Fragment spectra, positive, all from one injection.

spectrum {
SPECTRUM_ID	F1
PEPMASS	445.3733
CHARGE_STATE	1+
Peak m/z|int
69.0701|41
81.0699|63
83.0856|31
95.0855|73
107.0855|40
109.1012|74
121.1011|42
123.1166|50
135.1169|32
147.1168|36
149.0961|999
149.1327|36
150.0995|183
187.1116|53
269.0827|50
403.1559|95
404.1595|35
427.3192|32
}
Fragments with one fitting formula: 123.1166 C9H15+, 109.1012 C8H13+, 95.0855 C7H11+, 81.0699 C6H9+. No confident formula. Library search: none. Elutes at 5.1 min.

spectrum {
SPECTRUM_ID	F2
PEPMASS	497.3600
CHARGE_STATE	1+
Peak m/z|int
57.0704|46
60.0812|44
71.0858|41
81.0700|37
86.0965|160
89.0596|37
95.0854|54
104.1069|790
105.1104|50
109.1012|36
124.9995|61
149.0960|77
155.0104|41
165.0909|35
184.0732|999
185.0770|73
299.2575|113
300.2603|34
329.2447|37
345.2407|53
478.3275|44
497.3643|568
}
Fragments with one fitting formula: 104.1069 C5H14NO+, 95.0854 C7H11+, 86.0965 C5H12N+. Commonly read as 104.1069 (choline), though other structures fit. No confident formula. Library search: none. Elutes at 5.1 min.

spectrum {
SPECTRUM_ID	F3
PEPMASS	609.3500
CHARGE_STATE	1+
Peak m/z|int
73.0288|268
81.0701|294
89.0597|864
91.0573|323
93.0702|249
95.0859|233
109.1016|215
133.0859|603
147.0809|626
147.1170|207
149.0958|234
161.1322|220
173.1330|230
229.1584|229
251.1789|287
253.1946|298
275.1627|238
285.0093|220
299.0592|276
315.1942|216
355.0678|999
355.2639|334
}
Fragments with one fitting formula: 173.1330 C13H17+, 161.1322 C12H17+, 147.1170 C11H15+, 109.1016 C8H13+, 95.0859 C7H11+, 93.0702 C7H9+, 89.0597 C4H9O2+, 81.0701 C6H9+, 73.0288 C3H5O2+. Commonly read as 89.0597 (polyethylene glycol unit), though other structures fit. No confident formula. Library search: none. Elutes at 5.1 min.

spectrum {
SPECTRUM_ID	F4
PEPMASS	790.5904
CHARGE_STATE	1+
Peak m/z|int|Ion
57.0340|84|C3H5O+
59.0496|999|C3H7O+
115.0753|55|C6H11O2+
117.0910|363|C6H13O2+
175.1328|132|C9H19O3+
233.1743|45|C12H25O4+
447.3478|31|
}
Likely CC(O)COC(C)COC(C)COC(C)COC(C)COC(C)COC(C)COC(C)COC(C)COC(C)COC(C)COC(C)COC(C)CO (C39H80O14, [M+NH4]+). Class: Organooxygen compounds. Estimated probability 0.77. Elutes at 5.2 min.
Structure candidates for C39H80O14 [M+NH4]+, most likely first: CC(O)COC(C)COC(C)COC(C)COC(C)COC(C)COC(C)COC(C)COC(C)COC(C)COC(C)COC(C)COC(C)CO (77%); not listed (23%)

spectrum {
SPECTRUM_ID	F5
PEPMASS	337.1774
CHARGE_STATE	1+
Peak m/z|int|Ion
69.0702|106|C5H9+
75.0266|156|
81.0700|103|C6H9+
95.0854|128|C7H11+
107.0854|108|C8H11+
109.1013|139|C8H13+
121.1013|165|C9H13+
135.1168|95|C10H15+
147.1168|88|C11H15+
149.0962|998|C10H13O+
149.1327|52|C11H17+
150.0991|167|
159.1171|52|C12H15+
173.1320|85|C13H17+
188.1104|140|
200.1105|105|
245.1527|143|
259.2054|87|
272.2078|81|
301.2165|49|
319.2270|49|
337.1772|999|precursor
}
[M+Na]+ of C20H26O3; a weak lead is 4-Oxoretinoic acid, CC(C=CC1=C(C)C(=O)CCC1(C)C)=CC=CC(C)=CC(=O)O or something close to it. This scan alone may not settle the call. Estimated probability 0.51. Elutes at 5.1 min.
Structure candidates for C20H26O3 [M+Na]+, most likely first: 4-Oxoretinoic acid, CC(C=CC1=C(C)C(=O)CCC1(C)C)=CC=CC(C)=CC(=O)O (28%); CC(C)C1=C2C3CC=C(C=O)CC(=O)C3(C)CCC2(C=O)CC1 (4%); Momilactone A, C=CC1(C)CCC2C(=CC3OC(=O)C4(C)C(=O)CCC2(C)C34)C1 (4%); DACP analog of retinoic acid, CC(=O)C1=C(C=CC(C)=CC=CC(C)=CC(=O)O)C(C)(C)CC1 (3%); not listed (61%)

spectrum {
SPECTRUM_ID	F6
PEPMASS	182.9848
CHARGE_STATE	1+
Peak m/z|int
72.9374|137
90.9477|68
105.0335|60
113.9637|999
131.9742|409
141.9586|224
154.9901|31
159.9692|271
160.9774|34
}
Reads as inorganic or metal-containing ion. Estimated probability 0.80. Elutes at 5.1 min.

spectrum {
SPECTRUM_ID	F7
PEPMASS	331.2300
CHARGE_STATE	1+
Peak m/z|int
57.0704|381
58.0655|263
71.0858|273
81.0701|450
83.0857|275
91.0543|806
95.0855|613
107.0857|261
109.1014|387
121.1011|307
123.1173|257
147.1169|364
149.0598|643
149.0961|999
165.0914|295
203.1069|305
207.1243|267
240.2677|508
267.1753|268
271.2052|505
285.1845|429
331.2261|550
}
Fragments with one fitting formula: 123.1173 C9H15+, 121.1011 C9H13+, 109.1014 C8H13+, 107.0857 C8H11+, 95.0855 C7H11+, 91.0543 C7H7+, 83.0857 C6H11+, 81.0701 C6H9+, 71.0858 C5H11+, 58.0655 C3H8N+, 57.0704 C4H9+. Commonly read as 91.0543 (benzyl or tropylium), though other structures fit. No confident formula. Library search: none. Elutes at 5.1 min.

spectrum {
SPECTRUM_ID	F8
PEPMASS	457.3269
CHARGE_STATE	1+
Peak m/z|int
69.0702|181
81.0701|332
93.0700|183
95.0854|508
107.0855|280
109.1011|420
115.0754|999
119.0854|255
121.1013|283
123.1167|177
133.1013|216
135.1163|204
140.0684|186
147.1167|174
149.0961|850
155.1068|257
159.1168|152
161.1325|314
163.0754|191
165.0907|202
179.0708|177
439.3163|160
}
Mass differences fit H2O to 439.3163. Formula candidates: C24H45N2O6+ 0.67. Top candidate: [M+H]+ of C24H44N2O6. If C24H45N2O6+: main product ions: 439.3163 C24H43N2O5+, 179.0708 C10H11O3+, 165.0907 C10H13O2+, 163.0754 C10H11O2+, 161.1325 C12H17+, 159.1168 C12H15+, 155.1068 C9H15O2+, 149.0961 C10H13O+, 147.1167 C11H15+, 135.1163 C10H15+, 133.1013 C10H13+, 123.1167 C9H15+, 121.1013 C9H13+, 119.0854 C9H11+, 115.0754 C6H11O2+, 109.1011 C8H13+, 107.0855 C8H11+, 95.0854 C7H11+, 93.0700 C7H9+, 81.0701 C6H9+, 69.0702 C5H9+. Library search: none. Elutes at 5.1 min.

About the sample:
Organism or sample type: Rattus norvegicus
Mass spectrometer: Q Exactive
Preparation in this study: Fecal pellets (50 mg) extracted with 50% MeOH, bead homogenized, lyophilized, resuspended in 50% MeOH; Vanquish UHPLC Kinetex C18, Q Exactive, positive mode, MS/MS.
Material: feces
Dataset: ONR RatStudy
